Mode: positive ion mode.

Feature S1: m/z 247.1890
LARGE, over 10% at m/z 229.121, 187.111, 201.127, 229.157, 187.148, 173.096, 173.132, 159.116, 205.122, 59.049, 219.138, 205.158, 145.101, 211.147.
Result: Small ions: 59.049 C3H7O+. It comes off at 779 s.

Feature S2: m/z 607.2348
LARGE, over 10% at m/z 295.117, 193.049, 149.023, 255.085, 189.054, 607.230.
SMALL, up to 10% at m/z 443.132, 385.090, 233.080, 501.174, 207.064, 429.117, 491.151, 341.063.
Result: Ion formula probably C28H40NaO13+. This scan alone may not settle the call. It comes off at 772 s.
Peak formulas, by exact mass: m/z 149.023 C8H5O3+; m/z 189.054 C11H9O3+; m/z 193.049 C10H9O4+; m/z 207.064 C11H11O4+; m/z 233.080 C13H13O4+; m/z 255.085 C12H15O6+; m/z 295.117 C15H19O6+; m/z 491.151 C22H28NaO11+ (loss of C6H12O2); m/z 501.174 C26H29O10+ (loss of C2H11NaO3); m/z 607.230 C28H40NaO13+ precursor

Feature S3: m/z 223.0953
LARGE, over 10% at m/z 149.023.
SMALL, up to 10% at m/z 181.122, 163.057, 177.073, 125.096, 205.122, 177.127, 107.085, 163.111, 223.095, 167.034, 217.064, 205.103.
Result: [M+H]+ of C12H14O4; a weak lead is Monobutyl phthalate, CCCCOC(=O)c1ccccc1C(=O)O or something close to it. Class: Benzene and substituted derivatives. It comes off at 701 s.
Peak formulas, by exact mass: m/z 125.096 C8H13O+ (loss of C4H2O3); m/z 149.023 C8H5O3+ (loss of C4H10O); m/z 223.095 C12H15O4+ precursor
Ranked candidates for C12H14O4 [M+H]+: Monobutyl phthalate, CCCCOC(=O)c1ccccc1C(=O)O 0.36; Diethyl phthalate, CCOC(=O)c1ccccc1C(=O)OCC 0.11; other 0.53

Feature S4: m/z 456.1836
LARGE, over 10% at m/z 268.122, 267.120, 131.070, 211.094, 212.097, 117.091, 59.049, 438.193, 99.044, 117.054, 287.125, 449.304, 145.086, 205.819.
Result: The ion is C21H30NO10+. This scan alone may not settle the call. It comes off at 737 s.

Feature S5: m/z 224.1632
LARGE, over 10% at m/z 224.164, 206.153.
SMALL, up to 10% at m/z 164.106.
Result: Ion C13H22NO2+, likely [M+H]+ of C13H21NO2; structure open. It comes off at 722 s.
Peak formulas, by exact mass: m/z 164.106 C10H14NO+ (loss of C3H8O); m/z 206.153 C13H20NO+ (loss of H2O); m/z 224.164 C13H22NO2+ precursor

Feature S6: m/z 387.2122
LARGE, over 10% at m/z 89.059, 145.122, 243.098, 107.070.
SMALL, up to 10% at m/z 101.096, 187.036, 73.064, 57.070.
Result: [M+H]+ of C16H35O8P; best candidate, uncertain: bis[2-(2-butoxyethoxy)ethyl] hydrogen phosphate, CCCCOCCOCCOP(=O)(O)OCCOCCOCCCC. It comes off at 770 s.
Peak formulas, by exact mass: m/z 73.064 C4H9O+; m/z 89.059 C4H9O2+; m/z 101.096 C6H13O+; m/z 107.070 C4H11O3+; m/z 145.122 C8H17O2+; m/z 187.036 C4H12O6P+; m/z 243.098 C8H20O6P+ (loss of C8H16O2)
Ranked candidates for C16H35O8P [M+H]+: bis[2-(2-butoxyethoxy)ethyl] hydrogen phosphate, CCCCOCCOCCOP(=O)(O)OCCOCCOCCCC 0.69; other 0.31

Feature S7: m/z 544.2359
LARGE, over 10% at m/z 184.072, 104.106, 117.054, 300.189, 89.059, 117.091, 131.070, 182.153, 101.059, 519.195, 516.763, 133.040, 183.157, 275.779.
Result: Small ions: 117.091 C6H13O2+, 117.054 C5H9O3+, 104.106 C5H14NO+, 101.059 C5H9O2+, 89.059 C4H9O2+. Often a marker: 104.106 (choline), 89.059 (polyethylene glycol unit); isomers are possible. It comes off at 709 s.

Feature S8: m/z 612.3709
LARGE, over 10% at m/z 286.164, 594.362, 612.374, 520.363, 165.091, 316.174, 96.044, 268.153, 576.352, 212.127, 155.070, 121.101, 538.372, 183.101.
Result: Ion formula probably C32H54NO10+. It comes off at 767 s.
Peak formulas, by exact mass: m/z 96.044 C5H6NO+; m/z 121.101 C9H13+; m/z 155.070 C8H11O3+; m/z 165.091 C10H13O2+; m/z 183.101 C10H15O3+; m/z 212.127 C11H18NO3+; m/z 268.153 C14H22NO4+; m/z 286.164 C14H24NO5+; m/z 316.174 C15H26NO6+; m/z 538.372 C30H52NO7+ (loss of C2H2O3); m/z 576.352 C32H50NO8+ (loss of 2 H2O); m/z 594.362 C32H52NO9+ (loss of H2O); m/z 612.374 C32H54NO10+ precursor

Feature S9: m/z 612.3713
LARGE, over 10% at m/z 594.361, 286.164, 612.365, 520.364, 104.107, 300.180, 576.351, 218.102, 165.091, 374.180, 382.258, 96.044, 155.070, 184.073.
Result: Ion formula probably C32H54NO10+. It comes off at 751 s.
Peak formulas, by exact mass: m/z 96.044 C5H6NO+; m/z 104.107 C5H14NO+; m/z 155.070 C8H11O3+; m/z 165.091 C10H13O2+; m/z 184.073 C9H12O4+•; m/z 218.102 C9H16NO5+; m/z 286.164 C14H24NO5+; m/z 300.180 C15H26NO5+; m/z 374.180 C17H28NO8+; m/z 382.258 C21H36NO5+; m/z 576.351 C32H50NO8+ (loss of 2 H2O); m/z 594.361 C32H52NO9+ (loss of H2O); m/z 612.365 C32H54NO10+ precursor

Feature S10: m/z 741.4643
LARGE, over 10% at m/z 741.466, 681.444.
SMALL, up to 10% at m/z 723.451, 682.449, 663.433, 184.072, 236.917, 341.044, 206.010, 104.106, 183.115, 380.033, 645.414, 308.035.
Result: Precursor loses C2H4O2 to 681.444. Ranked ion formulas (unconfirmed): C40H66N2NaO9+, score 0.35. It comes off at 769 s.

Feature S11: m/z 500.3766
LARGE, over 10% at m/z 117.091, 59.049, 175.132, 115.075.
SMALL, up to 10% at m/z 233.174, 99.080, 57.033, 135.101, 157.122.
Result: [M+NH4]+ of C24H50O9, probably PPG (8), CC(O)COC(C)COC(C)COC(C)COC(C)COC(C)COC(C)COC(C)CO. Class: Organooxygen compounds. It comes off at 758 s.
Peak formulas, by exact mass: m/z 57.033 C3H5O+; m/z 59.049 C3H7O+; m/z 99.080 C6H11O+; m/z 115.075 C6H11O2+; m/z 117.091 C6H13O2+; m/z 175.132 C9H19O3+; m/z 233.174 C12H25O4+
Ranked candidates for C24H50O9 [M+NH4]+: PPG (8), CC(O)COC(C)COC(C)COC(C)COC(C)COC(C)COC(C)COC(C)CO 0.72; CC(O)COC(C)COC(C)COC(C)COCC(C)OCC(C)OCC(C)OCC(C)O 0.06; other 0.22

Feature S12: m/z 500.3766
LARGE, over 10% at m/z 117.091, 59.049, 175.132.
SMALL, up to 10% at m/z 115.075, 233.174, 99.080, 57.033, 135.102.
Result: [M+NH4]+ of C24H50O9, probably PPG (8), CC(O)COC(C)COC(C)COC(C)COC(C)COC(C)COC(C)COC(C)CO. It comes off at 745 s.
Peak formulas, by exact mass: m/z 59.049 C3H7O+; m/z 99.080 C6H11O+; m/z 115.075 C6H11O2+; m/z 117.091 C6H13O2+; m/z 175.132 C9H19O3+; m/z 233.174 C12H25O4+
Ranked candidates for C24H50O9 [M+NH4]+: PPG (8), CC(O)COC(C)COC(C)COC(C)COC(C)COC(C)COC(C)COC(C)CO 0.72; CC(O)COC(C)COC(C)COC(C)COCC(C)OCC(C)OCC(C)OCC(C)O 0.06; other 0.22

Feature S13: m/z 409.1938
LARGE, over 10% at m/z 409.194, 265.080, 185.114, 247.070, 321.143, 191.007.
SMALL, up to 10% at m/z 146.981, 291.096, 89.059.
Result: [M+Na]+ of C16H35O8P; best candidate, uncertain: bis[2-(2-butoxyethoxy)ethyl] hydrogen phosphate, CCCCOCCOCCOP(=O)(O)OCCOCCOCCCC. Class: Organic phosphoric acids and derivatives. It comes off at 769 s.
Peak formulas, by exact mass: m/z 89.059 C4H9O2+; m/z 146.981 C2H5NaO4P+; m/z 185.114 C8H18NaO3+; m/z 191.007 C4H9NaO5P+; m/z 247.070 C8H17NaO5P+ (loss of C8H18O3); m/z 265.080 C8H19NaO6P+ (loss of C8H16O2); m/z 291.096 C10H21NaO6P+ (loss of C6H14O2); m/z 321.143 C12H27NaO6P+ (loss of C4H8O2); m/z 409.194 C16H35NaO8P+ precursor
Ranked candidates for C16H35O8P [M+Na]+: bis[2-(2-butoxyethoxy)ethyl] hydrogen phosphate, CCCCOCCOCCOP(=O)(O)OCCOCCOCCCC 0.69; other 0.31

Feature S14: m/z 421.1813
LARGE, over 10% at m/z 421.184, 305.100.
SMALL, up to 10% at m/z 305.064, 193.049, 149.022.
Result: Ion C20H30NaO8+, likely [M+Na]+ of C20H30O8; structure open. It comes off at 712 s.

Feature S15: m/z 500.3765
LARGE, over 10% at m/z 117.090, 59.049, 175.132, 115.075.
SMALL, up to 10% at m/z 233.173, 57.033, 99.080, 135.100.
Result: [M+NH4]+ of C24H50O9, probably PPG (8), CC(O)COC(C)COC(C)COC(C)COC(C)COC(C)COC(C)COC(C)CO. It comes off at 756 s.
Peak formulas, by exact mass: m/z 57.033 C3H5O+; m/z 59.049 C3H7O+; m/z 99.080 C6H11O+; m/z 115.075 C6H11O2+; m/z 117.090 C6H13O2+; m/z 175.132 C9H19O3+; m/z 233.173 C12H25O4+
Ranked candidates for C24H50O9 [M+NH4]+: PPG (8), CC(O)COC(C)COC(C)COC(C)COC(C)COC(C)COC(C)COC(C)CO 0.72; CC(O)COC(C)COC(C)COC(C)COCC(C)OCC(C)OCC(C)OCC(C)O 0.06; other 0.22

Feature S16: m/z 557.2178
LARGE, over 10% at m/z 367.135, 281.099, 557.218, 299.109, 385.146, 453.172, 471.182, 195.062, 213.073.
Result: [M+Na]+ of C24H38O13, probably CC(O)CC(=O)OC(C)CC(=O)OC(C)CC(=O)OC(C)CC(=O)OC(C)CC(=O)OC(C)CC(=O)O. It comes off at 755 s.
Peak formulas, by exact mass: m/z 195.062 C8H12NaO4+; m/z 213.073 C8H14NaO5+; m/z 281.099 C12H18NaO6+; m/z 299.109 C12H20NaO7+; m/z 367.135 C16H24NaO8+ (loss of C8H14O5); m/z 385.146 C16H26NaO9+ (loss of C8H12O4); m/z 453.172 C20H30NaO10+ (loss of C4H8O3); m/z 471.182 C20H32NaO11+ (loss of C4H6O2); m/z 557.218 C24H38NaO13+ precursor
Ranked candidates for C24H38O13 [M+Na]+: CC(O)CC(=O)OC(C)CC(=O)OC(C)CC(=O)OC(C)CC(=O)OC(C)CC(=O)OC(C)CC(=O)O 0.79; other 0.21

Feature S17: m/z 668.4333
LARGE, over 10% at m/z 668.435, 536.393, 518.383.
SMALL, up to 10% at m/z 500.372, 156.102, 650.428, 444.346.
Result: Ion formula probably C36H62NO10+. The call may need more than this one scan. It comes off at 772 s.
Peak formulas, by exact mass: m/z 500.372 C31H50NO4+ (loss of C5H12O6); m/z 518.383 C31H52NO5+ (loss of C5H10O5); m/z 536.393 C31H54NO6+ (loss of C5H8O4); m/z 668.435 C36H62NO10+ precursor

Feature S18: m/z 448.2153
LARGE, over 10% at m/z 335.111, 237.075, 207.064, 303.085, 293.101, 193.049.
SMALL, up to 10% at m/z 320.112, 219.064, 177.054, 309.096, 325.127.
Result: Ion formula probably C20H34NO10+. It comes off at 782 s.
Peak formulas, by exact mass: m/z 177.054 C10H9O3+; m/z 193.049 C10H9O4+; m/z 207.064 C11H11O4+; m/z 219.064 C12H11O4+; m/z 237.075 C12H13O5+; m/z 335.111 C17H19O7+ (loss of C3H15NO3)

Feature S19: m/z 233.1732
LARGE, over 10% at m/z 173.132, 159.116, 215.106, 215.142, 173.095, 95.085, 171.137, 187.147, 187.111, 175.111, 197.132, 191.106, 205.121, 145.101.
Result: The ion is C12H25O4+. This scan alone may not settle the call. It comes off at 776 s.

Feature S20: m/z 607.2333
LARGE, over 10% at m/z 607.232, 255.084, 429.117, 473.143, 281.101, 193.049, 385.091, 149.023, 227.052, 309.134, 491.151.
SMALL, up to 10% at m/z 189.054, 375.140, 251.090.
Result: Ion C28H40NaO13+, likely [M+Na]+ of C28H40O13; structure open. This scan alone may not settle the call. It comes off at 785 s.
Peak formulas, by exact mass: m/z 149.023 C8H5O3+; m/z 189.054 C11H9O3+; m/z 193.049 C10H9O4+; m/z 227.052 C8H12NaO6+; m/z 251.090 C13H15O5+; m/z 255.084 C10H16NaO6+; m/z 281.101 C14H17O6+; m/z 375.140 C18H24NaO7+; m/z 491.151 C22H28NaO11+ (loss of C6H12O2); m/z 607.232 C28H40NaO13+ precursor

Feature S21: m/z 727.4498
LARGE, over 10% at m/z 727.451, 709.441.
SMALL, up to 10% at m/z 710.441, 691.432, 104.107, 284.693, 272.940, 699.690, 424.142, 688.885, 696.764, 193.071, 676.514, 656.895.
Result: Ion C41H63N2O9+, likely [M+H]+ of C41H62N2O9; structure open. This scan alone may not settle the call. It comes off at 710 s.
Peak formulas, by exact mass: m/z 104.107 C5H14NO+; m/z 709.441 C41H61N2O8+ (loss of H2O); m/z 727.451 C41H63N2O9+ precursor

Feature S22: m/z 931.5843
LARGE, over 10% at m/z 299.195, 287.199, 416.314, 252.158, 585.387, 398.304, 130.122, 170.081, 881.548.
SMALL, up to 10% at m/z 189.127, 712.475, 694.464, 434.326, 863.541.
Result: Ion formula probably C51H83N2O13+. It comes off at 771 s.
Peak formulas, by exact mass: m/z 130.122 C7H16NO+; m/z 170.081 C8H12NO3+; m/z 189.127 C13H17O+; m/z 252.158 C14H22NO3+; m/z 287.199 C19H27O2+; m/z 299.195 C15H27N2O4+; m/z 398.304 C26H40NO2+; m/z 416.314 C26H42NO3+; m/z 434.326 C26H44NO4+; m/z 585.387 C34H53N2O6+; m/z 694.464 C42H64NO7+; m/z 712.475 C42H66NO8+; m/z 881.548 C50H77N2O11+ (loss of CH6O2)

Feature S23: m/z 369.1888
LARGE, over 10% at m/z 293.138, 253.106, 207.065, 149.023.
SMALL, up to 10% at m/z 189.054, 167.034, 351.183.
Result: Ion C19H29O7+, likely [M+H]+ of C19H28O7; structure open. It comes off at 747 s.
Peak formulas, by exact mass: m/z 149.023 C8H5O3+; m/z 167.034 C8H7O4+; m/z 189.054 C11H9O3+ (loss of C8H20O4); m/z 207.065 C11H11O4+ (loss of C8H18O3); m/z 253.106 C13H17O5+ (loss of C6H12O2); m/z 293.138 C16H21O5+ (loss of C3H8O2)

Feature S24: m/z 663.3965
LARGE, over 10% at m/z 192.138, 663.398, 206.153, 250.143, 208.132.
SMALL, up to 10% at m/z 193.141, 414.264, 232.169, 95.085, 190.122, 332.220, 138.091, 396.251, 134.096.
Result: Ranked ion formulas (unconfirmed): C39H55N2O7+, score 0.60. Top candidate: [M+H]+ of C39H54N2O7. Assuming C39H55N2O7+: fragments: 414.264 C25H36NO4+, 396.251 C25H34NO3+, 332.220 C20H30NO3+, 250.143 C14H20NO3+, 232.169 C15H22NO+, 208.132 C12H18NO2+, 206.153 C13H20NO+, 192.138 C12H18NO+, 190.122 C12H16NO+, 138.091 C8H12NO+, 95.085 C7H11+. It comes off at 735 s.

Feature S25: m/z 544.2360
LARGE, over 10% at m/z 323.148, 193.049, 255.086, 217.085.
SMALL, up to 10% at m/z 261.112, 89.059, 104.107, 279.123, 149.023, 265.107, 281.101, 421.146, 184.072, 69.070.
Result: Ion C25H38NO12+, likely [M+NH4]+ of C25H34O12; structure open. It comes off at 722 s.
Peak formulas, by exact mass: m/z 89.059 C4H9O2+; m/z 193.049 C10H9O4+; m/z 217.085 C13H13O3+; m/z 255.086 C12H15O6+; m/z 261.112 C15H17O4+; m/z 323.148 C17H23O6+

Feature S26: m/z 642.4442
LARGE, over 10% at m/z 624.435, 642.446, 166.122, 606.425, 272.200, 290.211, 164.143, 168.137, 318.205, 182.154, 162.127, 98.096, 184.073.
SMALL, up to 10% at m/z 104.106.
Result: Ion formula probably C37H60N3O6+. It comes off at 765 s.
Peak formulas, by exact mass: m/z 98.096 C6H12N+; m/z 104.106 C5H14NO+; m/z 162.127 C11H16N+; m/z 164.143 C11H18N+; m/z 166.122 C10H16NO+; m/z 168.137 C10H18NO+; m/z 182.154 C11H20NO+; m/z 272.200 C18H26NO+; m/z 290.211 C18H28NO2+; m/z 318.205 C19H28NO3+; m/z 606.425 C37H56N3O4+ (loss of 2 H2O); m/z 624.435 C37H58N3O5+ (loss of H2O); m/z 642.446 C37H60N3O6+ precursor

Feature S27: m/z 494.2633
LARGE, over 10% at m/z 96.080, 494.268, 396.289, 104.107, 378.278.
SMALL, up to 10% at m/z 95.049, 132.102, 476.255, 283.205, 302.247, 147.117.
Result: Precursor loses H3PO4 to 396.289. Ranked ion formulas (unconfirmed): C26H41NO6P+, score 0.81. Top candidate: [M+H]+ of C26H40NO6P. Assuming C26H41NO6P+: fragments: 476.255 C26H39NO5P+, 396.289 C26H38NO2+, 132.102 C6H14NO2+, 104.107 C5H14NO+, 96.080 C6H10N+, 95.049 C6H7O+. It comes off at 726 s.

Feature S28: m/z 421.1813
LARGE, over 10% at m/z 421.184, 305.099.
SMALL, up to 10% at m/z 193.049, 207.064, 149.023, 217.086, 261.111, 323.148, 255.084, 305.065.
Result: Ion C20H30NaO8+, likely [M+Na]+ of C20H30O8; structure open. It comes off at 701 s.
Peak formulas, by exact mass: m/z 149.023 C8H5O3+; m/z 193.049 C10H9O4+; m/z 207.064 C11H11O4+; m/z 217.086 C13H13O3+; m/z 255.084 C10H16NaO6+ (loss of C10H14O2); m/z 261.111 C15H17O4+ (loss of C5H13NaO4); m/z 305.099 C14H18NaO6+ (loss of C6H12O2); m/z 323.148 C17H23O6+ (loss of C3H7NaO2); m/z 421.184 C20H30NaO8+ precursor
Ranked candidates for C20H30O8 [M+Na]+: bis[2-(2-ethoxyethoxy)ethyl] benzene-1,2-dicarboxylate, CCOCCOCCOC(=O)c1ccccc1C(=O)OCCOCCOCC 0.17; bis[2-(2-ethoxyethoxy)ethyl] benzene-1,3-dicarboxylate, CCOCCOCCOC(=O)c1cccc(C(=O)OCCOCCOCC)c1 0.09; bis[2-(2-ethoxyethoxy)ethyl] benzene-1,4-dicarboxylate, CCOCCOCCOC(=O)c1ccc(C(=O)OCCOCCOCC)cc1 0.08; bis[1-(1-ethoxyethoxy)ethyl] benzene-1,4-dicarboxylate, CCOC(C)OC(C)OC(=O)c1ccc(C(=O)OC(C)OC(C)OCC)cc1 0.05; bis[2,2-bis(hydroxymethyl)butyl] benzene-1,4-dicarboxylate, CCC(CO)(CO)COC(=O)c1ccc(C(=O)OCC(CC)(CO)CO)cc1 0.04; other 0.57

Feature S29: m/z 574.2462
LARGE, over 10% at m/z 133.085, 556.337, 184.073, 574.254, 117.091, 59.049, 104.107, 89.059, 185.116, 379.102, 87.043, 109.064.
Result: Small ions: 133.085 C6H13O3+, 117.091 C6H13O2+, 104.107 C5H14NO+, 89.059 C4H9O2+, 87.043 C4H7O2+, 59.049 C3H7O+. Often a marker: 133.085 (polyethylene glycol unit), 104.107 (choline), 89.059 (polyethylene glycol unit); isomers are possible. It comes off at 715 s.

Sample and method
Source given for the study: environmental samples
Instrument: LTQ Orbitrap Elite
Preparation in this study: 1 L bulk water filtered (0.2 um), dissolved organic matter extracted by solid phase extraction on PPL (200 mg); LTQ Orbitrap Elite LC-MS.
Material: bulk seawater dissolved organic matter
Extract: solid phase extraction, PPL 200 mg
Dataset: IIN - SeaScape2019 Bloom1+2 Bulk Water Community Metabolome (DOM)
